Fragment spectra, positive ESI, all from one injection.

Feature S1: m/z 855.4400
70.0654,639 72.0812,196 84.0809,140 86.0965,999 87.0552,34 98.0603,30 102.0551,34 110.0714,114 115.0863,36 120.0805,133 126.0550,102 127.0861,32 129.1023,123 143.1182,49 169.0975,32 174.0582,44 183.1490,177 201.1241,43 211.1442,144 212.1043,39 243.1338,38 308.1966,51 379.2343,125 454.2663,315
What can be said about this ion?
Best ion formula, uncertain: C45H59N8O9+. RT = 223 s.
Peaks:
  m/z 70.0654 C4H8N+
  m/z 72.0812 C4H10N+
  m/z 84.0809 C5H10N+
  m/z 86.0965 C5H12N+
  m/z 110.0714 C5H8N3+
  m/z 120.0805 C8H10N+
  m/z 126.0550 C6H8NO2+
  m/z 143.1182 C7H15N2O+
  m/z 183.1490 C10H19N2O+
  m/z 201.1241 C9H17N2O3+
  m/z 211.1442 C11H19N2O2+
  m/z 308.1966 C16H26N3O3+
  m/z 454.2663 C21H36N5O6+

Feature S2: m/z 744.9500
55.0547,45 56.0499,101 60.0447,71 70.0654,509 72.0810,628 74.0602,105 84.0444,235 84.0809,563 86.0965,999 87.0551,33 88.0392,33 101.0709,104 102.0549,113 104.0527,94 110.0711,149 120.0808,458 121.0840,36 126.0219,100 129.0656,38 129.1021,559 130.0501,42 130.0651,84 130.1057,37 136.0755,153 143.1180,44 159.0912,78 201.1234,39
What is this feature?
By mass alone: 159.0912 C10H11N2+, 130.0651 C9H8N+, 120.0808 C8H10N+, 110.0711 C5H8N3+, 102.0549 C4H8NO2+, 101.0709 C4H9N2O+, 86.0965 C5H12N+, 84.0809 C5H10N+, 84.0444 C4H6NO+, 74.0602 C3H8NO+, 72.0810 C4H10N+, 70.0654 C4H8N+, 60.0447 C2H6NO+, 56.0499 C3H6N+. Possible markers: 120.0808 (phenylalanine immonium), 86.0965 (leucine or isoleucine immonium), 84.0809 (lysine or pipecolate immonium). No confident formula. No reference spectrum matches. RT = 237 s

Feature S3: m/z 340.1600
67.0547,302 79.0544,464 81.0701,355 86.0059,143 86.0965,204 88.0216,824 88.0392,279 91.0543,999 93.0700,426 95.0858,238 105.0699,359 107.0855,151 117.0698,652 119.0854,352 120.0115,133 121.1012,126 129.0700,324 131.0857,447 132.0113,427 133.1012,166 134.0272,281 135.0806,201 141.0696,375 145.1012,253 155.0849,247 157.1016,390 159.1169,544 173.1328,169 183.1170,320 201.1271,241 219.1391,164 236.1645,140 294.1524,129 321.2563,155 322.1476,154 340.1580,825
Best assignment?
By mass alone: 173.1328 C13H17+, 157.1016 C12H13+, 135.0806 C9H11O+, 133.1012 C10H13+, 131.0857 C10H11+, 129.0700 C10H9+, 121.1012 C9H13+, 119.0854 C9H11+, 117.0698 C9H9+, 107.0855 C8H11+, 105.0699 C8H9+, 95.0858 C7H11+, 93.0700 C7H9+, 91.0543 C7H7+, 88.0392 C3H6NO2+, 86.0965 C5H12N+, 81.0701 C6H9+, 79.0544 C6H7+, 67.0547 C5H7+. Possible markers: 91.0543 (benzyl or tropylium), 86.0965 (leucine or isoleucine immonium). Formula candidates: C14H30NO4S2+ 0.18. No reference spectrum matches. RT = 232 s

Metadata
Organism: Mus musculus
MS platform: Q Exactive
Preparation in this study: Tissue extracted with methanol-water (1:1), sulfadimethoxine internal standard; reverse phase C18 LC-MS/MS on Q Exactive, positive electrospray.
Extract: methanol-water (1:1)
Material: duodenum
Method: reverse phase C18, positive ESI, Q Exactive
Project: ABX 3D Mouse Plates 1-16
